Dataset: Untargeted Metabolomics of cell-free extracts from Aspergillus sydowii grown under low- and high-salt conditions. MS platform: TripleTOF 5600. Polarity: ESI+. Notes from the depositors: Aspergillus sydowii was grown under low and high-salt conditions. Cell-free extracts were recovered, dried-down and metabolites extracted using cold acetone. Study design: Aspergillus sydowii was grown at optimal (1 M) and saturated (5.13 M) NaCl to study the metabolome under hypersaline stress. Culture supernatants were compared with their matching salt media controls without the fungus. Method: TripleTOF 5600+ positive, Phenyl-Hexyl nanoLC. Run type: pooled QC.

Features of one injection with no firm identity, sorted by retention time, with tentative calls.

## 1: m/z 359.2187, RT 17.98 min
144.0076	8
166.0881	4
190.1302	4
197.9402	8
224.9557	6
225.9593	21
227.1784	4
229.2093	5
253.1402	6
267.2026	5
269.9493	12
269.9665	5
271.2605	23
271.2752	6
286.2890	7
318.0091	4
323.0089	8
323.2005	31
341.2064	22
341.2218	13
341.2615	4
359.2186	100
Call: Ion formula probably C20H32NaO4+.

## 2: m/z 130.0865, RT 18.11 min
61.0309	29
89.0604	100	C4H9O2+ loss of C2H3N
Call: Ion formula probably C6H12NO2+.

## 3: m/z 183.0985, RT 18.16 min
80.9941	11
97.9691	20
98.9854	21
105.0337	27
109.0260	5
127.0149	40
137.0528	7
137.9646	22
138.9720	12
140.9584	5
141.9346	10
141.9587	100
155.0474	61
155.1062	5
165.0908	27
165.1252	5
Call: Ion formula probably C6H11N6O+. The call may need more than this one scan.

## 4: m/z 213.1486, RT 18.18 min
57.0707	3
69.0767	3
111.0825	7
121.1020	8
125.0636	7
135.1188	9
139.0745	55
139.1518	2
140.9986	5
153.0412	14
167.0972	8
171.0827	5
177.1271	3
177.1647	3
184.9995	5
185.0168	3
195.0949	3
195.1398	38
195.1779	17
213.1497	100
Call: Ion C12H21O3+, likely [M+H]+ of C12H20O3; structure open.

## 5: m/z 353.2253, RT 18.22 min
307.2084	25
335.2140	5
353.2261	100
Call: Neutral losses: H2O to 335.2140. Tentative formulas, best first: C19H33N2O2S+ (score 0.34, explains 76%).

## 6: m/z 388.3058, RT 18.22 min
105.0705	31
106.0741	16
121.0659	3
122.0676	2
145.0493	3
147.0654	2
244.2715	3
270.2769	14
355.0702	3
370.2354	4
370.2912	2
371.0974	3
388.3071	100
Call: By mass alone: 121.0659 C8H9O+, 105.0705 C8H9+.

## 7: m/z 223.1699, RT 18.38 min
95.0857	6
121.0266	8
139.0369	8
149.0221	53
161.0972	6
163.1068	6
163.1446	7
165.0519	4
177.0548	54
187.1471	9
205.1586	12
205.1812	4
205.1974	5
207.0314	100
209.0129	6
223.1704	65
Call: Ion formula probably C14H23O2+. This scan alone may not settle the call. Much of the strong signal is not assigned to this ion.

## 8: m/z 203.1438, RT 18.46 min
115.0753	6
115.1114	8	C7H15O+ loss of C7H4
129.0680	8
133.1006	6	C10H13+ loss of C4H6O
139.1085	8
143.0859	8	C11H11+ loss of C3H8O
147.0789	9
147.1214	5
157.0349	29
157.1246	6
159.0807	5	C11H11O+ loss of C3H8
161.0970	100	C11H13O+ loss of C3H6
161.9767	5
174.0684	6
174.9686	5
175.0782	5
175.1104	9
184.9926	6
185.0943	10
185.1236	7
185.1401	7
203.1425	86	precursor
Call: Ion formula probably C14H19O+.

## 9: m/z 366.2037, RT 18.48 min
139.0499	11	C6H7N2O2+
207.1131	100	C11H15N2O2+
235.0991	6
235.1127	18	C17H15O+
236.0493	6
254.0595	4
264.0857	10	C13H14NO5+
277.0902	6
278.0974	52
307.0588	7
308.1076	17
348.1487	13
349.2633	5
Call: Ion formula probably C18H28N3O5+.

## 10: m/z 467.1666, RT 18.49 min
245.0782	100	C12H14NaO4+
263.1210	4
351.1789	4
413.2763	7
449.2679	6
449.2917	7
467.1656	51	precursor
Call: Ion formula probably C24H28NaO8+.

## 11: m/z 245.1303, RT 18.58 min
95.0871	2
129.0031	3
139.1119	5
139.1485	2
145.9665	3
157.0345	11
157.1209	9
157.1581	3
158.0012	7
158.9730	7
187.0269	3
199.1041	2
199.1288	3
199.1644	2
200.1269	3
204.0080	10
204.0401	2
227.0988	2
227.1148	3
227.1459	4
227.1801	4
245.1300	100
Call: By mass alone: 139.1485 C10H19+.

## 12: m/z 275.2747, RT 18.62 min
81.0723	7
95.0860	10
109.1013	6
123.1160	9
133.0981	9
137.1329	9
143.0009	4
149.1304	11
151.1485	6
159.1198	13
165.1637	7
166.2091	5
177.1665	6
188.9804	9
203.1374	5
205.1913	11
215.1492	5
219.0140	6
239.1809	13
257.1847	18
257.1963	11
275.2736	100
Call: Ion formula probably C20H35+. This scan alone may not settle the call.

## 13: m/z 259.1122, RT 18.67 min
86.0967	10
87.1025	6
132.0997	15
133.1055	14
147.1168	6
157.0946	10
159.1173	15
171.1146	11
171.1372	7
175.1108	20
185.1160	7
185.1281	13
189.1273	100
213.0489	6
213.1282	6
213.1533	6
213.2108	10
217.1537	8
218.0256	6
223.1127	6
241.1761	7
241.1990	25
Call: By mass alone: 86.0967 C5H12N+.

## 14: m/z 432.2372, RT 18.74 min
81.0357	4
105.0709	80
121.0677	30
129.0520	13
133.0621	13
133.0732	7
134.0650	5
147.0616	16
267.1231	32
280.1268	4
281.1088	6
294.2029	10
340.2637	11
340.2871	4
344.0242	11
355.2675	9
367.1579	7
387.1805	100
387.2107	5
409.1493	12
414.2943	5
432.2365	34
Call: Neutral losses: C2H7N to 387.1805. By mass alone: 105.0709 C8H9+.

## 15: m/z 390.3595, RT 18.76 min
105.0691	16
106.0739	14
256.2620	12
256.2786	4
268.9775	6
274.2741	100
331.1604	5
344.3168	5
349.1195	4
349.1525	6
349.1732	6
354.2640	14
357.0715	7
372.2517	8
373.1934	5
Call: Tentative formulas, best first: C22H48NO4+ (score 0.20, explains 34%).

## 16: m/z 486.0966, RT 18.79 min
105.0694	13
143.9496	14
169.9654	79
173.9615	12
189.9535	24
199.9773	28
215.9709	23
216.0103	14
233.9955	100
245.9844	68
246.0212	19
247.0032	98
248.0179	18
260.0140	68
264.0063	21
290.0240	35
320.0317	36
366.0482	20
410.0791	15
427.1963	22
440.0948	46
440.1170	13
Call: By mass alone: 105.0694 C8H9+. Tentative formulas, best first: C22H20N3O8S+ (score 0.33, explains 85%).

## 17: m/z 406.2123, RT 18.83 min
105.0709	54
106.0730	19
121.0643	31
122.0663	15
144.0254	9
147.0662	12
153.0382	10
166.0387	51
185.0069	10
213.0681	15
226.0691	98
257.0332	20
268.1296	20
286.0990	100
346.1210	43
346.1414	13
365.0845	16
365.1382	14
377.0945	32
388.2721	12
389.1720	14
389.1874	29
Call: Neutral losses: NH3 to 389.1874. By mass alone: 105.0709 C8H9+.

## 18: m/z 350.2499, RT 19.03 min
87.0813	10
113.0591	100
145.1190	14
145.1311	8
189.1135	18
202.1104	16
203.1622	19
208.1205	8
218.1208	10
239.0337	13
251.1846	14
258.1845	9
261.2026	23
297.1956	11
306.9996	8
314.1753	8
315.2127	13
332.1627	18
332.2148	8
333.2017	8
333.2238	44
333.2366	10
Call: Neutral losses: NH3 to 333.2238, H2O + NH3 to 315.2127. By mass alone: 87.0813 C5H11O+.

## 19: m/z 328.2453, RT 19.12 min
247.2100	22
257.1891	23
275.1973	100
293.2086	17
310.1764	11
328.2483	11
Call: Ion formula probably C18H34NO4+. This scan alone may not settle the call. Much of the strong signal is not assigned to this ion.

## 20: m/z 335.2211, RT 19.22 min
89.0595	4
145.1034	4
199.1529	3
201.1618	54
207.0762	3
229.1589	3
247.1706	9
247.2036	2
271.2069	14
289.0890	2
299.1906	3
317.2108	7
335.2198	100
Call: The ion is C20H31O4+. This scan alone may not settle the call.

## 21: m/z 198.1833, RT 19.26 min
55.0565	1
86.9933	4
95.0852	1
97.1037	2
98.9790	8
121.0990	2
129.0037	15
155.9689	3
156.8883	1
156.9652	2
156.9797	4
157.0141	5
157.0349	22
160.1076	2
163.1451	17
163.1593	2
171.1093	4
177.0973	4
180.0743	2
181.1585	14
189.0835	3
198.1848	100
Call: By mass alone: 95.0852 C7H11+.

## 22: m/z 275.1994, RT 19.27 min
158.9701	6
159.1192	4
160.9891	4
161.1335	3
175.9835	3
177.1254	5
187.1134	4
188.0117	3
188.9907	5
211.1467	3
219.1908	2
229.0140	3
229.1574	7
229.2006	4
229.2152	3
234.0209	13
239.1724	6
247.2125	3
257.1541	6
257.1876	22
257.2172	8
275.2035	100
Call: Neutral losses: C2H6O to 229.1574.
